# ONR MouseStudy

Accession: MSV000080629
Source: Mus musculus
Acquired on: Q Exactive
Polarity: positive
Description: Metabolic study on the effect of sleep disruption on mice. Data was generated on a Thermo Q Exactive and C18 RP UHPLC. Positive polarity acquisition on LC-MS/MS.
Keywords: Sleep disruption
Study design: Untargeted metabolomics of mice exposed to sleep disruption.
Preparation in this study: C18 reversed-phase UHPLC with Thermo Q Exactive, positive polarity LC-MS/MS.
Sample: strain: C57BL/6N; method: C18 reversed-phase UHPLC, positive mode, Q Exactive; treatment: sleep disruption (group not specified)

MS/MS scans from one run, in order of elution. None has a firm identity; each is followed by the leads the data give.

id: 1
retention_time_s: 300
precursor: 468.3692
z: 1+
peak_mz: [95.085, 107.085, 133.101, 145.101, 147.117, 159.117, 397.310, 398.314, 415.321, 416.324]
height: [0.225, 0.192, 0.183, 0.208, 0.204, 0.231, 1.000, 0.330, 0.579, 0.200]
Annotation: Fragment formulas: 415.321 C27H43O3+, 397.310 C27H41O2+. Likely trihydroxycholestanoic acid, CC(CCCC(C)C1CCC2C3C(O)CC4CC(O)CCC4(C)C3CC(O)C12C)C(=O)O (C27H46O5, [M+NH4]+). Likely class: Steroids and steroid derivatives.
Chance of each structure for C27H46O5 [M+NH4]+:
- trihydroxycholestanoic acid, CC(CCCC(C)C1CCC2C3C(O)CC4CC(O)CCC4(C)C3CC(O)C12C)C(=O)O (0.76)
- CC(CCCC(C)C1CC(O)C2C3C(O)CC4CC(O)CCC4(C)C3CCC12C)C(=O)O (0.03)
- something else (0.21)

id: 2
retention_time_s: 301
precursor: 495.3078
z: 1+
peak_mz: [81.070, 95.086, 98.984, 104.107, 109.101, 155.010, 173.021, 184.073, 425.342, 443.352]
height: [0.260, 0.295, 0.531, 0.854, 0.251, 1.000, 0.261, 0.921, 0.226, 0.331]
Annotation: By mass alone: 104.107 C5H14NO+, 95.086 C7H11+, 81.070 C6H9+. Commonly read as 104.107 (choline), though other structures fit. No confident formula. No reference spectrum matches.

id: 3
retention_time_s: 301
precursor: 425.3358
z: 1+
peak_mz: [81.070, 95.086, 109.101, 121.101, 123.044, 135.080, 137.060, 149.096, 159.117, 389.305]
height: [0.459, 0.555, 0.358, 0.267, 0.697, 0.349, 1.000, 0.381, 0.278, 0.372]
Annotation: Ion formula probably C24H45N2O4+. This ion alone may not settle the call.
